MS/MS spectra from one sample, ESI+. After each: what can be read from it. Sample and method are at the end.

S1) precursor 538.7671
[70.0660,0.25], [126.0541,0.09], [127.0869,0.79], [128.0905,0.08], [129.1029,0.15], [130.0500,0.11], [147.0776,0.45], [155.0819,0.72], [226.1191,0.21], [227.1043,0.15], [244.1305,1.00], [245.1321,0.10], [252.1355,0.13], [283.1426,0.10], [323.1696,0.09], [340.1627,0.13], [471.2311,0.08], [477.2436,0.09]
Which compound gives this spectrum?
Small ions: 130.0500 C5H8NO3+, 70.0660 C4H8N+. Eluted at 1.2 min.

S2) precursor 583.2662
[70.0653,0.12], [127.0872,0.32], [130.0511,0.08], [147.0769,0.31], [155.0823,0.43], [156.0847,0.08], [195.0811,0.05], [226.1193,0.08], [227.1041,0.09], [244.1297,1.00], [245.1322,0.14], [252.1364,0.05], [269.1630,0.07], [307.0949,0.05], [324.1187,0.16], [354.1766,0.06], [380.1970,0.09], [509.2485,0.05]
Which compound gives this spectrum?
Small ions: 130.0511 C5H8NO3+, 70.0653 C4H8N+. Eluted at 1.4 min.

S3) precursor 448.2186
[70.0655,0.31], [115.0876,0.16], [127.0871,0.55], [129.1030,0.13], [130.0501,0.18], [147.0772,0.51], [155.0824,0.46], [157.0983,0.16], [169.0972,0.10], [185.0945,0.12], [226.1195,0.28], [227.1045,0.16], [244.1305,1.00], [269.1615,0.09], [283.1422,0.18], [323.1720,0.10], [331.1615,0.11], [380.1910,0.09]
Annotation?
Small ions: 130.0501 C5H8NO3+, 115.0876 C5H11N2O+, 70.0655 C4H8N+. Eluted at 1.0 min.

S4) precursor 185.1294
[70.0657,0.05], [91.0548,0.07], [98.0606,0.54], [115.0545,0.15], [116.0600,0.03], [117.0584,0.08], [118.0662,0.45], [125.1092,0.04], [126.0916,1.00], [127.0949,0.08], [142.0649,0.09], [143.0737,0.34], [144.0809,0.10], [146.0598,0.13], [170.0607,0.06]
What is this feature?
Likely N-[3-(2-oxopyrrolidin-1-yl)propyl]acetamide, CC(=O)NCCCN1CCCC1=O (C9H16N2O2, [M+H]+). Eluted at 1.3 min.
Ranked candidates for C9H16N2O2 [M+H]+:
- N-[3-(2-oxopyrrolidin-1-yl)propyl]acetamide, CC(=O)NCCCN1CCCC1=O, p=0.77
- something else, p=0.23
Peaks:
- 126.0916 C7H12NO+ from *CCCN1CCCC1=O
- 118.0662 C8H8N+
- 98.0606 C5H8NO+
- 91.0548 C7H7+
- 70.0657 C4H8N+ pyrrolinium (proline/pyrrolidine immonium)

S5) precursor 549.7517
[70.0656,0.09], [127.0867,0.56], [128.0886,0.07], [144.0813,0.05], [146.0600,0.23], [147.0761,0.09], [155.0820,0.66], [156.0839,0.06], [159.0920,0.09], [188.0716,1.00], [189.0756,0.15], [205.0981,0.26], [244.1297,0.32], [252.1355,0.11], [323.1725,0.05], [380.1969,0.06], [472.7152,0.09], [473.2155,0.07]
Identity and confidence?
Small ions: 159.0920 C10H11N2+, 147.0761 C5H11N2O3+, 144.0813 C10H10N+, 70.0656 C4H8N+. Eluted at 1.3 min.

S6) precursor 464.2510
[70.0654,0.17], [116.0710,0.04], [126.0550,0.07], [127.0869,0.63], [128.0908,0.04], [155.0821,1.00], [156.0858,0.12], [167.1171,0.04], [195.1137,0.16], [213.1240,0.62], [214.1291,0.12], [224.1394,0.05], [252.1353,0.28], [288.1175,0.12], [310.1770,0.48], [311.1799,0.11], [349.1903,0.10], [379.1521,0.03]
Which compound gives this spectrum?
[M+H]+ of C22H33N5O6; probably NCC(=O)N1CCCC1C(=O)N1CCCC1C(=O)N1CCCC1C(=O)N1CCCC1C(=O)O or a near isomer. Likely class: Polypeptides. Eluted at 1.3 min.
Ranked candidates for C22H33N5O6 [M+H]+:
- NCC(=O)N1CCCC1C(=O)N1CCCC1C(=O)N1CCCC1C(=O)N1CCCC1C(=O)O, p=0.73
- something else, p=0.27
Peaks:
- 310.1770 C15H24N3O4+
- 252.1353 C12H18N3O3+
- 224.1394 C11H18N3O2+
- 213.1240 C10H17N2O3+
- 195.1137 C10H15N2O2+
- 155.0821 C7H11N2O2+
- 127.0869 C6H11N2O+
- 126.0550 C6H8NO2+
- 70.0654 C4H8N+

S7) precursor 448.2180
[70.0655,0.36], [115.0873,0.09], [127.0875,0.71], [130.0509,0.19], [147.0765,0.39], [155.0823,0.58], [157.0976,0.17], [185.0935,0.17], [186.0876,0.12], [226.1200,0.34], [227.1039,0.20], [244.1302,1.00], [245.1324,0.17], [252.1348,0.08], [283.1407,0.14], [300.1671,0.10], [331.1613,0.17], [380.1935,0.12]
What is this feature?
Small ions: 147.0765 C5H11N2O3+, 130.0509 C5H8NO3+, 127.0875 C6H11N2O+, 115.0873 C5H11N2O+, 70.0655 C4H8N+. Eluted at 1.0 min.

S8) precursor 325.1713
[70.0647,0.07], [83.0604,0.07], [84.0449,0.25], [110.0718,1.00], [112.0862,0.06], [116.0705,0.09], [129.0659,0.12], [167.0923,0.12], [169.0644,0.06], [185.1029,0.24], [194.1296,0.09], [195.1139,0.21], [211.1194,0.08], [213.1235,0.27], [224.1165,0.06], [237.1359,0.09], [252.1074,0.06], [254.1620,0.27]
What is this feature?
Small ions: 129.0659 C5H9N2O2+, 116.0705 C5H10NO2+, 84.0449 C4H6NO+, 83.0604 C4H7N2+, 70.0647 C4H8N+. Eluted at 1.1 min.

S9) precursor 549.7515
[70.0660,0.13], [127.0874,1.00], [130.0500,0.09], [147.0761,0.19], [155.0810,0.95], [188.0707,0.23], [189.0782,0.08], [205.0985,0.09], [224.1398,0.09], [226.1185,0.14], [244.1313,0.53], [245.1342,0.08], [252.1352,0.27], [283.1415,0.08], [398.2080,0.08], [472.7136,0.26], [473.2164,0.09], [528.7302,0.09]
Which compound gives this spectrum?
Small ions: 147.0761 C5H11N2O3+, 130.0500 C5H8NO3+, 127.0874 C6H11N2O+, 70.0660 C4H8N+. Eluted at 1.2 min.

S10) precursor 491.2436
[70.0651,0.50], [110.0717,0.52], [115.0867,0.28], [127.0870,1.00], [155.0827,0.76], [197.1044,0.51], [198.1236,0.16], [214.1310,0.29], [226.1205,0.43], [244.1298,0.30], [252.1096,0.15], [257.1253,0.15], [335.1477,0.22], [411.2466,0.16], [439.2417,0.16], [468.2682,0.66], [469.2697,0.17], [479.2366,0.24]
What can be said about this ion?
Small ions: 115.0867 C5H11N2O+, 70.0651 C4H8N+. Eluted at 1.1 min.

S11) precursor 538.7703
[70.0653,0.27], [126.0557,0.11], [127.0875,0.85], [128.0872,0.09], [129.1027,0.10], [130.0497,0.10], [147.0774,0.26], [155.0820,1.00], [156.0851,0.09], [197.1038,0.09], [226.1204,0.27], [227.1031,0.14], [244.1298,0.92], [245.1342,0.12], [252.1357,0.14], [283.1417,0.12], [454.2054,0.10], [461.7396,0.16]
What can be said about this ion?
Small ions: 130.0497 C5H8NO3+, 127.0875 C6H11N2O+, 70.0653 C4H8N+. Eluted at 1.2 min.

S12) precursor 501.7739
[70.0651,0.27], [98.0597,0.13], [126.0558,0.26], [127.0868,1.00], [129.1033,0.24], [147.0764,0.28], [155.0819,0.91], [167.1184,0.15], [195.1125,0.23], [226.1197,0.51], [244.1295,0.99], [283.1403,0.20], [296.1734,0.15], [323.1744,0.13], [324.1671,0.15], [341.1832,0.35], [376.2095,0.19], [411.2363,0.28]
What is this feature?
Small ions: 147.0764 C5H11N2O3+, 129.1033 C6H13N2O+, 70.0651 C4H8N+. Eluted at 1.4 min.

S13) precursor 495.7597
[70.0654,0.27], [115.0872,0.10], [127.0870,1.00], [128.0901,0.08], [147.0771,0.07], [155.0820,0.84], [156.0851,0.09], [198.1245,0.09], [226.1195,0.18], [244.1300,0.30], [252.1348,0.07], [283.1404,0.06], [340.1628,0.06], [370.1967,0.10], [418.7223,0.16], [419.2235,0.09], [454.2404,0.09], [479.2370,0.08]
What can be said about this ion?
Small ions: 115.0872 C5H11N2O+, 70.0654 C4H8N+. Eluted at 1.0 min.

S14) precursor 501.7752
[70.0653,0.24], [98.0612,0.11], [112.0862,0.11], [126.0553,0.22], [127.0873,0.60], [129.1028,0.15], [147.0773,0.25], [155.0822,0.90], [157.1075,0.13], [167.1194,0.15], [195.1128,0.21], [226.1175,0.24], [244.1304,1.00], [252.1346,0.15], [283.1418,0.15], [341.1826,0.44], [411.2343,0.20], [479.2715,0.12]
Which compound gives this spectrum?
Small ions: 167.1194 C9H15N2O+, 98.0612 C5H8NO+, 70.0653 C4H8N+. Eluted at 1.4 min.

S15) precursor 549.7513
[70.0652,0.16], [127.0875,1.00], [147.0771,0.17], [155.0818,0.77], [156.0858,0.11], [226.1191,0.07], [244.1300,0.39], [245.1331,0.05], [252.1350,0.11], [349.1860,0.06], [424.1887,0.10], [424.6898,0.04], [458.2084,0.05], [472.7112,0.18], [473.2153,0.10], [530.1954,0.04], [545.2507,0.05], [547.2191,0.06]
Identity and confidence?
Small ions: 127.0875 C6H11N2O+, 70.0652 C4H8N+. Eluted at 1.4 min.

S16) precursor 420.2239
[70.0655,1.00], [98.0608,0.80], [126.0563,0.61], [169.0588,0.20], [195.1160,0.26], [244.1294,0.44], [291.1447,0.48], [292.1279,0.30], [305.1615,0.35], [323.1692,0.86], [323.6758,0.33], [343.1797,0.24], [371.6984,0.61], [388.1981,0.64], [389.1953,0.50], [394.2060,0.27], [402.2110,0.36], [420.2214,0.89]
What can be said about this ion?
Losses from the precursor: CH4O to 388.1981. Small ions: 126.0563 C6H8NO2+, 98.0608 C5H8NO+, 70.0655 C4H8N+. Eluted at 1.2 min.

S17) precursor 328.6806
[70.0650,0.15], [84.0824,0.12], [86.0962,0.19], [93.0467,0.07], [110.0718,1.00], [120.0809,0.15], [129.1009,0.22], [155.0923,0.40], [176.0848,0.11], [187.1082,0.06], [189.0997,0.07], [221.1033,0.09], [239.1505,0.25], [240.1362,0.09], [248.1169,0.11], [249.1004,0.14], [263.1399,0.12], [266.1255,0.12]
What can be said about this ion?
Small ions: 120.0809 C8H10N+, 86.0962 C5H12N+, 70.0650 C4H8N+. Eluted at 1.5 min.

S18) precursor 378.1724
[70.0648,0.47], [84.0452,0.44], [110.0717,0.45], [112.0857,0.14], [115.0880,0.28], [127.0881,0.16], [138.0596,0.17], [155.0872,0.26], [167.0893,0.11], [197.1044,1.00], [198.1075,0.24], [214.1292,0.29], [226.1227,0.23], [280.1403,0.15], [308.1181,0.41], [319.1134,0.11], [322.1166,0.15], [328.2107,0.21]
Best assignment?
Small ions: 155.0872 C12H11+, 127.0881 C6H11N2O+, 115.0880 C5H11N2O+, 84.0452 C4H6NO+, 70.0648 C4H8N+. Eluted at 1.1 min.

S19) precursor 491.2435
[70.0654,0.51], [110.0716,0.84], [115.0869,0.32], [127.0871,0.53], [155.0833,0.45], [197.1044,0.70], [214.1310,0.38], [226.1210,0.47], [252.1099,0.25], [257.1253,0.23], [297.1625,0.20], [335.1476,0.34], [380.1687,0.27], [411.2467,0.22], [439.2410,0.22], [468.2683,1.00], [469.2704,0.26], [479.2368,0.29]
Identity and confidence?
Small ions: 115.0869 C5H11N2O+, 70.0654 C4H8N+. Eluted at 1.1 min.

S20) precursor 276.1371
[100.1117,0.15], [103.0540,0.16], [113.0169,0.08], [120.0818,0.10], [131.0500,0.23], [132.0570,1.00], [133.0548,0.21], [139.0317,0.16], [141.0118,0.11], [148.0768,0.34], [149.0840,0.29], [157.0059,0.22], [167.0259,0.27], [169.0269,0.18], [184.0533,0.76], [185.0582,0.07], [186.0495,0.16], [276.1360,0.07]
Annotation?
Probably not a sample metabolite as such: calcium adduct ion, CaC10H24N2O4+. Eluted at 1.5 min.

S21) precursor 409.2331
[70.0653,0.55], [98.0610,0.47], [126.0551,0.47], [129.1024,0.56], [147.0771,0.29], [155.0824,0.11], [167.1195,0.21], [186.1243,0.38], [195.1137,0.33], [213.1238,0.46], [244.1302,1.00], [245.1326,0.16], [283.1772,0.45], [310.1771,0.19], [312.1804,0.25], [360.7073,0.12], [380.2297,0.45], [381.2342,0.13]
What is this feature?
Small ions: 167.1195 C9H15N2O+, 98.0610 C5H8NO+, 70.0653 C4H8N+. Tentative formulas, best first: C21H33N2O6+ (83% of fragment height). Eluted at 1.1 min.

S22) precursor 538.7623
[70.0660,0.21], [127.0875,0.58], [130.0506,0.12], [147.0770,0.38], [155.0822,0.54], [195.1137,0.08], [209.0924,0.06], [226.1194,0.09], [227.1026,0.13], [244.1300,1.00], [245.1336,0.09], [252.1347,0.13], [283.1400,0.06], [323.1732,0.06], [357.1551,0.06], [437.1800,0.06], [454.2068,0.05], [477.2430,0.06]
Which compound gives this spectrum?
Small ions: 130.0506 C5H8NO3+, 127.0875 C6H11N2O+, 70.0660 C4H8N+. Eluted at 1.3 min.

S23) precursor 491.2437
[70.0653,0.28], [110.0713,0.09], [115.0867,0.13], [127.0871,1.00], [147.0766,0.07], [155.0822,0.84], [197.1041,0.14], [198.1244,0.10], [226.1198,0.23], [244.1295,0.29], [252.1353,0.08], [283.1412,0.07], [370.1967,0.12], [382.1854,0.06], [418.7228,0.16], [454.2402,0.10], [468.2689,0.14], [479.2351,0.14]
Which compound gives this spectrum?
Small ions: 147.0766 C5H11N2O3+, 115.0867 C5H11N2O+, 110.0713 C5H8N3+, 70.0653 C4H8N+. Eluted at 1.0 min.

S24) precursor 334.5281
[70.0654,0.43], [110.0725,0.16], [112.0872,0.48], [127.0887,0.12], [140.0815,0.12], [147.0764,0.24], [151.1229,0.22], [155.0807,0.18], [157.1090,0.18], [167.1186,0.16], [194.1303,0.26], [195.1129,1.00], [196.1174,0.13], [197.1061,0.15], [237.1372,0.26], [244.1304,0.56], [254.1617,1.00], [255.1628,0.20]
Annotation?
Small ions: 70.0654 C4H8N+. Eluted at 1.3 min.

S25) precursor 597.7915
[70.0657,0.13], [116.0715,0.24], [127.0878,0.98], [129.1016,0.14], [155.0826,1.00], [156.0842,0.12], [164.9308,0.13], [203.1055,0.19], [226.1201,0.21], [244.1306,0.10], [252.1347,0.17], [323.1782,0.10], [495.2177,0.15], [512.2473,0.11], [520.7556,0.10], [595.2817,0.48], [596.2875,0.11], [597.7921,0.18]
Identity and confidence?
Small ions: 127.0878 C6H11N2O+, 116.0715 C5H10NO2+, 70.0657 C4H8N+. Eluted at 1.2 min.

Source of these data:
Source: Homo sapiens
Instrument: maXis
Material: saliva
Extract: methanol
Time: time point 3
Method: Vials
Data set: SEED - Saliva Metabolomics
MassIVE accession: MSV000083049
